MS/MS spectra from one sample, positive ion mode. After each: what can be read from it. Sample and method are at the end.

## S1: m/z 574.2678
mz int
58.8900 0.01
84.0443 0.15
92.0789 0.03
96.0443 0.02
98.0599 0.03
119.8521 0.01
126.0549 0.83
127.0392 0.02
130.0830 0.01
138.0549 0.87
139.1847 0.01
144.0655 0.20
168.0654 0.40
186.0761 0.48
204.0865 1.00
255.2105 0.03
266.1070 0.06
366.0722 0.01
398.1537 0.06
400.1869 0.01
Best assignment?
Best ion formula, uncertain: C27H44NO10S+. Confidence 0.69. Elutes at 10.3 min.
Fragment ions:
m/z 84.0443 C4H6NO+
m/z 126.0549 C6H8NO2+
m/z 138.0549 C7H8NO2+
m/z 144.0655 C6H10NO3+
m/z 168.0654 C8H10NO3+
m/z 186.0761 C8H12NO4+
m/z 204.0865 C8H14NO5+

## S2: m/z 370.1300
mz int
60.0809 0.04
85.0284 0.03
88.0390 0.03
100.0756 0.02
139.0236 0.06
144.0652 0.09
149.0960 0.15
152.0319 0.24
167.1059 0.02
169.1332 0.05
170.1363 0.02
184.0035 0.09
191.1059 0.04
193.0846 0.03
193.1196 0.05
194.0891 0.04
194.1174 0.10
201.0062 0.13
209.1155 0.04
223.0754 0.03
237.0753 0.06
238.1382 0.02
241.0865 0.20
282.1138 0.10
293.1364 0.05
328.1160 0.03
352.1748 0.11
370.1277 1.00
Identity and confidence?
Best ion formula, uncertain: C15H25NNaO6S+. Another ion of the same compound would help confirm this. Confidence 0.52. Elutes at 10.3 min.
Fragment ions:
m/z 60.0809 C3H10N+
m/z 85.0284 C4H5O2+
m/z 88.0390 C3H6NO2+
m/z 100.0756 C5H10NO+
m/z 139.0236 C3H7O6+
m/z 144.0652 C6H10NO3+
m/z 149.0960 C10H13O+
m/z 152.0319 C5H7NNaO3+
m/z 167.1059 C10H15O2+
m/z 191.1059 C12H15O2+ (loss of C3H10NNaO4S)
m/z 193.1196 C10H18NaO2+ (loss of C5H7NO4S)
m/z 194.1174 C11H16NO2+ (loss of C4H9NaO4S)
m/z 209.1155 C10H18NaO3+ (loss of C5H7NO3S)
m/z 223.0754 C10H16NaO2S+ (loss of C5H9NO4)
m/z 237.0753 C12H13O5+ (loss of C3H12NNaOS)
m/z 238.1382 C14H22OS+•
m/z 241.0865 C10H18NaO3S+ (loss of C5H7NO3)
m/z 282.1138 C12H21NNaO3S+ (loss of C3H4O3)
m/z 293.1364 C14H22NaO5+ (loss of CH3NOS)
m/z 370.1277 precursor

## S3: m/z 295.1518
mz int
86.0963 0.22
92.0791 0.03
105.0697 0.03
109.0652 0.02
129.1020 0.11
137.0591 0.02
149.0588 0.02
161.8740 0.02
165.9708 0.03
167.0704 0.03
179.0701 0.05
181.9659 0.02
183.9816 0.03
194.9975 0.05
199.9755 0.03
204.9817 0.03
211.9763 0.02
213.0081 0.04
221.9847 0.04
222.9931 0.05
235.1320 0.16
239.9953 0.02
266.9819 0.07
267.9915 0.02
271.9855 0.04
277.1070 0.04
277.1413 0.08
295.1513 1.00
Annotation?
Losses from the precursor: H2O to 277.1413, C2H4O2 to 235.1320. Low-mass fragments fit 129.1020 C6H13N2O+, 109.0652 C7H9O+, 105.0697 C8H9+, 86.0963 C5H12N+. Often a marker: 86.0963 (leucine or isoleucine immonium); isomers are possible. Tentative formulas, best first: C12H19N6O3+ (45% of fragment height). Elutes at 10.3 min.

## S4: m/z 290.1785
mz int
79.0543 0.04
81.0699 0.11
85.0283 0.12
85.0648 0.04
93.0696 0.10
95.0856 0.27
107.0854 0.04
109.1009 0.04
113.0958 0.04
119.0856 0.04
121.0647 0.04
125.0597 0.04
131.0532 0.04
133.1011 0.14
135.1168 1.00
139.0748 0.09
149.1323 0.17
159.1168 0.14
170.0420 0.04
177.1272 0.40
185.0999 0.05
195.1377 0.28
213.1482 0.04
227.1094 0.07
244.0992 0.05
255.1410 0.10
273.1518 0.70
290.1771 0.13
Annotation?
C14H28NO3S+; most likely C14H24O3S as [M+NH4]+. No structure assigned. Confidence 0.75. Elutes at 10.3 min.
Fragment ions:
m/z 79.0543 C6H7+
m/z 81.0699 C6H9+
m/z 85.0283 C4H5O2+
m/z 85.0648 C5H9O+
m/z 93.0696 C7H9+ (loss of C7H19NO3S)
m/z 95.0856 C7H11+ (loss of C7H17NO3S)
m/z 121.0647 C8H9O+ (loss of C6H19NO2S)
m/z 131.0532 C6H11OS+ (loss of C8H17NO2)
m/z 133.1011 C10H13+ (loss of C4H15NO3S)
m/z 135.1168 C10H15+ (loss of C4H13NO3S)
m/z 139.0748 C8H11O2+ (loss of C6H17NOS)
m/z 149.1323 C11H17+ (loss of C3H11NO3S)
m/z 159.1168 C12H15+ (loss of C2H13NO3S)
m/z 177.1272 C12H17O+ (loss of C2H11NO2S)
m/z 185.0999 C10H17OS+ (loss of C4H11NO2)
m/z 195.1377 C12H19O2+ (loss of C2H9NOS)
m/z 227.1094 C12H19O2S+ (loss of C2H9NO)
m/z 255.1410 C14H23O2S+ (loss of H2O + NH3)
m/z 273.1518 C14H25O3S+ (loss of NH3)
m/z 290.1771 precursor

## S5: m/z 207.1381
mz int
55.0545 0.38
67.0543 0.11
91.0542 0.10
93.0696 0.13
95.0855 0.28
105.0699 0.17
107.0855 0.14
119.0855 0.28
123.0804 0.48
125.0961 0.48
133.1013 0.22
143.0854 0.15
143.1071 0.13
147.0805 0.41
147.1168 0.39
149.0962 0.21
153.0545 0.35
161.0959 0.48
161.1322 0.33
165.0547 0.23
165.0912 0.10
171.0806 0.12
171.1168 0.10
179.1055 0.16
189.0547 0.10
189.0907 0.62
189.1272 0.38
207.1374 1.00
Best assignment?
Composition C13H19O2+; not identified further. Confidence 0.99. Elutes at 10.3 min.
Fragment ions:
m/z 55.0545 C4H7+ (loss of C9H12O2)
m/z 67.0543 C5H7+ (loss of C8H12O2)
m/z 91.0542 C7H7+ (loss of C6H12O2)
m/z 93.0696 C7H9+ (loss of C6H10O2)
m/z 95.0855 C7H11+ (loss of C6H8O2)
m/z 105.0699 C8H9+ (loss of C5H10O2)
m/z 107.0855 C8H11+ (loss of C5H8O2)
m/z 119.0855 C9H11+ (loss of C4H8O2)
m/z 123.0804 C8H11O+ (loss of C5H8O)
m/z 125.0961 C8H13O+ (loss of C5H6O)
m/z 133.1013 C10H13+ (loss of C3H6O2)
m/z 143.0854 C11H11+ (loss of C2H8O2)
m/z 143.1071 C8H15O2+ (loss of C5H4)
m/z 147.0805 C10H11O+ (loss of C3H8O)
m/z 147.1168 C11H15+ (loss of C2H4O2)
m/z 149.0962 C10H13O+ (loss of C3H6O)
m/z 161.0959 C11H13O+ (loss of C2H6O)
m/z 161.1322 C12H17+ (loss of CH2O2)
m/z 165.0912 C10H13O2+ (loss of C3H6)
m/z 171.1168 C13H15+ (loss of 2 H2O)
m/z 189.1272 C13H17O+ (loss of H2O)
m/z 207.1374 precursor

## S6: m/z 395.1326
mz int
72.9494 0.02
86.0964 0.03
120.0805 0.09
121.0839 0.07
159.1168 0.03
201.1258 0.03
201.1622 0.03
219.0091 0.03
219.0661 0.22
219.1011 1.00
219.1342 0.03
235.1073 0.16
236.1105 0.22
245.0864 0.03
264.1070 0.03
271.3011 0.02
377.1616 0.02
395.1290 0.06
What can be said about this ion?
Losses from the precursor: C6H8O6 to 219.1011. Low-mass fragments fit 120.0805 C8H10N+. Elutes at 10.4 min.

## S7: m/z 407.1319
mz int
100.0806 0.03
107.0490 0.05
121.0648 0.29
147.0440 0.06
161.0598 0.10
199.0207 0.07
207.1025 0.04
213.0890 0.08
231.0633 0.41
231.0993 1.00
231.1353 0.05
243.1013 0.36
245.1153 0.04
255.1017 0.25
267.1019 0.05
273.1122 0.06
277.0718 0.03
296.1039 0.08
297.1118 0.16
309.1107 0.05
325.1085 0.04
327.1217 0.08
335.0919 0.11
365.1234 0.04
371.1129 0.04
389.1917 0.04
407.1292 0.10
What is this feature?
Losses from the precursor: C6H8O6 to 231.0993. Low-mass fragments fit 121.0648 C8H9O+. Tentative formulas, best first: C14H24N4O8P+ (83% of fragment height). Elutes at 10.5 min.

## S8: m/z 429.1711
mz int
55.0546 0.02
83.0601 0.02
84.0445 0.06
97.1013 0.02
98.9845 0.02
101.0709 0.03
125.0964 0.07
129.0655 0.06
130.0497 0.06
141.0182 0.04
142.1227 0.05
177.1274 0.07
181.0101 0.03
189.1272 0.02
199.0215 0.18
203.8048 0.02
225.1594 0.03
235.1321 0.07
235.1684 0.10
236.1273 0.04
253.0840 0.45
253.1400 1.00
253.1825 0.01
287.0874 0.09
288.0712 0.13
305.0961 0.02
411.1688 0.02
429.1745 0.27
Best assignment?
Losses from the precursor: C6H8O6 to 253.1400. Low-mass fragments fit 142.1227 C8H16NO+, 130.0497 C5H8NO3+, 129.0655 C5H9N2O2+, 125.0964 C8H13O+, 84.0445 C4H6NO+. Elutes at 10.5 min.

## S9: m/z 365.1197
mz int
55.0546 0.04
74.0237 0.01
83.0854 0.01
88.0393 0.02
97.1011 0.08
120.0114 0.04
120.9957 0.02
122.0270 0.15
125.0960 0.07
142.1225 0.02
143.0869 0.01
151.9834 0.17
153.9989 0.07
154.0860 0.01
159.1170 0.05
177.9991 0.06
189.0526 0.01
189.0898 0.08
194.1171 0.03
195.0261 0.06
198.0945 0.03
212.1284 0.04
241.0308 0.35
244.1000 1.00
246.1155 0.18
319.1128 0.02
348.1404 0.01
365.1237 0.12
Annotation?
Tentative formulas, best first: C14H25N2O5S2+ (95% of fragment height). If right, neutral C14H24N2O5S2, [M+H]+. If C14H25N2O5S2+: fragment formulas: 246.1155 C11H20NO3S+, 244.1000 C11H18NO3S+, 241.0308 C6H13N2O4S2+, 212.1284 C11H18NO3+, 177.9991 C5H8NO2S2+, 159.1170 C12H15+, 153.9989 C3H8NO2S2+, 151.9834 C3H6NO2S2+, 125.0960 C8H13O+, 122.0270 C3H8NO2S+, 97.1011 C7H13+. Elutes at 10.5 min.

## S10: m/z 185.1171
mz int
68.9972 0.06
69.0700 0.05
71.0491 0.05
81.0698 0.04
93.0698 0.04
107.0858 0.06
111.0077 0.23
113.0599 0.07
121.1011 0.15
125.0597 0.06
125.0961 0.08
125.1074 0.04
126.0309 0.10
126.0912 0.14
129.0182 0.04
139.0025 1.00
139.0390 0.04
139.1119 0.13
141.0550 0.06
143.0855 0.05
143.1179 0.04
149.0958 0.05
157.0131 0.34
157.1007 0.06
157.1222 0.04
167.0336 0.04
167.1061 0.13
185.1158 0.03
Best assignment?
Composition C10H17O3+; not identified further. A better scan would help confirm this. Some main peaks are unassigned, so the spectrum may be mixed. Elutes at 10.5 min.

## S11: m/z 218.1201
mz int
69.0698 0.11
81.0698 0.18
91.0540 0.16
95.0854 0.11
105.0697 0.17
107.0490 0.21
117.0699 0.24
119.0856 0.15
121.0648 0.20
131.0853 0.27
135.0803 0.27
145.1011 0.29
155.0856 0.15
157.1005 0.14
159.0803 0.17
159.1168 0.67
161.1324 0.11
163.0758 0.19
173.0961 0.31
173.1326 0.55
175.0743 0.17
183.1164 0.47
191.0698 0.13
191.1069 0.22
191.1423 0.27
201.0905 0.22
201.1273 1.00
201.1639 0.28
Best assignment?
Low-mass fragments fit 95.0854 C7H11+, 81.0698 C6H9+, 69.0698 C5H9+. Elutes at 10.5 min.

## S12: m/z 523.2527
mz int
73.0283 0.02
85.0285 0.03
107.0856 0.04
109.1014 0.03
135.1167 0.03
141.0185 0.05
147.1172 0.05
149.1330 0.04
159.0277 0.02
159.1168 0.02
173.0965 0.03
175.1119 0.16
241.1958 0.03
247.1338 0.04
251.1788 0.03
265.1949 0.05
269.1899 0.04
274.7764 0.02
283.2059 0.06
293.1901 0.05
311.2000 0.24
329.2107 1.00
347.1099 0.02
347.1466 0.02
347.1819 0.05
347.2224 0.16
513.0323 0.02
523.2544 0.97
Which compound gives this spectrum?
C27H39O10+; most likely C27H38O10 as [M+H]+. No structure assigned. Confidence 0.88. Elutes at 10.5 min.
Fragment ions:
m/z 141.0185 C6H5O4+
m/z 147.1172 C11H15+
m/z 175.1119 C12H15O+
m/z 265.1949 C20H25+
m/z 269.1899 C19H25O+
m/z 283.2059 C20H27O+
m/z 293.1901 C21H25O+
m/z 311.2000 C21H27O2+
m/z 329.2107 C21H29O3+ (loss of C6H10O7)
m/z 347.2224 C21H31O4+ (loss of C6H8O6)
m/z 523.2544 precursor

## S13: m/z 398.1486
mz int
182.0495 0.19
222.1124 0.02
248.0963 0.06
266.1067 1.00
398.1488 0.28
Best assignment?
Likely 2-Methylthioribosyl-trans-zeatin, CSc1nc(NCC=C(C)CO)c2ncn(C3OC(CO)C(O)C3O)c2n1 (C16H23N5O5S, [M+H]+). Confidence 0.71. Elutes at 10.6 min.
Structure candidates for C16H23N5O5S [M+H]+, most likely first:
2-Methylthioribosyl-trans-zeatin, CSc1nc(NCC=C(C)CO)c2ncn(C3OC(CO)C(O)C3O)c2n1 71%
something else 29%
Fragment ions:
m/z 182.0495 C6H8N5S+
m/z 248.0963 C11H14N5S+ (loss of C5H10O5)
m/z 266.1067 C11H16N5OS+ (loss of C5H8O4)
m/z 398.1488 precursor

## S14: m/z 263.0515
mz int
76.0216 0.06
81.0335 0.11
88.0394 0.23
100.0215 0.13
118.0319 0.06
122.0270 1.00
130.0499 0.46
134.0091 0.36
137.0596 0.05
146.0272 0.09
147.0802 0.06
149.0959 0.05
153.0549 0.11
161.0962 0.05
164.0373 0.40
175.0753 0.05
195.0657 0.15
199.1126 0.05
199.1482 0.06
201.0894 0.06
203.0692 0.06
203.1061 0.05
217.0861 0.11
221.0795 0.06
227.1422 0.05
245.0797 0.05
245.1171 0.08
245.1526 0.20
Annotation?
Losses from the precursor: C5H7NO3 to 134.0091. Tentative formulas, best first: C9H15N2O3S2+ (66% of fragment height). If right, neutral C9H14N2O3S2, [M+H]+. If C9H15N2O3S2+: main product ions: 164.0373 C5H10NO3S+, 153.0549 C8H9O3+, 146.0272 C5H8NO2S+, 137.0596 C8H9O2+, 134.0091 C4H8NS2+, 130.0499 C5H8NO3+, 122.0270 C3H8NO2S+, 118.0319 C4H8NOS+, 100.0215 C4H6NS+, 88.0394 C3H6NO2+, 81.0335 C5H5O+, 76.0216 C2H6NS+. Elutes at 10.6 min.

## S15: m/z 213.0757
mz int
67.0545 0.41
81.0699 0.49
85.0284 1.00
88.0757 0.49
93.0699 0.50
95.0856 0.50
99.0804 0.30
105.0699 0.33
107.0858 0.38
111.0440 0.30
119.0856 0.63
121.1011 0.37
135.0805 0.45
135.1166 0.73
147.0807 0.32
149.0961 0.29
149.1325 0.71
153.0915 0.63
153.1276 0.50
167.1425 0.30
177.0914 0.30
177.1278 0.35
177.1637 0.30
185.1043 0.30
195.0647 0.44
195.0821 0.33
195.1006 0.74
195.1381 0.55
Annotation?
Best ion formula, uncertain: C10H13O5+. Confidence 0.63. Elutes at 10.6 min.
Fragment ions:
m/z 67.0545 C5H7+ (loss of C5H6O5)
m/z 81.0699 C6H9+ (loss of C4H4O5)
m/z 85.0284 C4H5O2+ (loss of C6H8O3)
m/z 93.0699 C7H9+ (loss of C3H4O5)
m/z 95.0856 C7H11+ (loss of C3H2O5)
m/z 99.0804 C6H11O+ (loss of C4H2O4)
m/z 105.0699 C8H9+ (loss of C2H4O5)
m/z 107.0858 C8H11+ (loss of C2H2O5)
m/z 111.0440 C6H7O2+ (loss of C4H6O3)
m/z 135.0805 C9H11O+ (loss of CH2O4)
m/z 195.0647 C10H11O4+ (loss of H2O)

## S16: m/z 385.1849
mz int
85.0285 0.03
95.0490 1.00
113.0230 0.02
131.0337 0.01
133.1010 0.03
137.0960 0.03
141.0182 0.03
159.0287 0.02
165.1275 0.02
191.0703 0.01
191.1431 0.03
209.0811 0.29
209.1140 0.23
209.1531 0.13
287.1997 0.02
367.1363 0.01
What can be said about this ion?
Losses from the precursor: C6H8O6 to 209.1531. Tentative formulas, best first: C19H29O8+ (82% of fragment height). If right, neutral C19H28O8, [M+H]+. If C19H29O8+: fragment formulas: 209.1531 C13H21O2+, 209.0811 C11H13O4+, 95.0490 C6H7O+. Elutes at 10.6 min.

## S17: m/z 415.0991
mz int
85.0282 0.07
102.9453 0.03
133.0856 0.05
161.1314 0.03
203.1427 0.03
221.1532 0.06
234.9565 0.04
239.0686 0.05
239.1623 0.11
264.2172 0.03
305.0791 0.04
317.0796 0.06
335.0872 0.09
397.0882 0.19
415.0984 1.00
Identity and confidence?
Best ion formula, uncertain: C19H20NaO9+. Elutes at 10.6 min.

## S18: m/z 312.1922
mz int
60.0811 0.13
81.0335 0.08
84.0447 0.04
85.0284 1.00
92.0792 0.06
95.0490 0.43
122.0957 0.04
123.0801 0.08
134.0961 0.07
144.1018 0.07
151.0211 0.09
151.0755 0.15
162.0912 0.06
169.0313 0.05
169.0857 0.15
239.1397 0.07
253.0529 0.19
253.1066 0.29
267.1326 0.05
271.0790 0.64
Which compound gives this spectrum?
Low-mass fragments fit 151.0755 C9H11O2+, 144.1018 C7H14NO2+, 134.0961 C9H12N+, 123.0801 C8H11O+, 95.0490 C6H7O+, 85.0284 C4H5O2+, 81.0335 C5H5O+, 60.0811 C3H10N+. Often a marker: 85.0284 (the acylcarnitine marker); isomers are possible. Elutes at 10.6 min.

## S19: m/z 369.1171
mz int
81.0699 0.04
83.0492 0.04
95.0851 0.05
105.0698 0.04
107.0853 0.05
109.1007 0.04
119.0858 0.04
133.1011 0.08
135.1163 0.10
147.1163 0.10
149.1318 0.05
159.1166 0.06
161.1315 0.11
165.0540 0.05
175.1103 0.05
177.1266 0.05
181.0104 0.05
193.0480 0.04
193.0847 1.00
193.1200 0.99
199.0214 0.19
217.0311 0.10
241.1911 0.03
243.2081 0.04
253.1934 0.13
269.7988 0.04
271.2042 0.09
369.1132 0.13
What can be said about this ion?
Best ion formula, uncertain: C17H21O9+. Another ion of the same compound would help confirm this. Elutes at 10.7 min.

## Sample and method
Species: Homo sapiens
This injection: material: urine; treatment: smokers; method: LC-MS/MS positive, data-dependent MS2 setting IE1
Title: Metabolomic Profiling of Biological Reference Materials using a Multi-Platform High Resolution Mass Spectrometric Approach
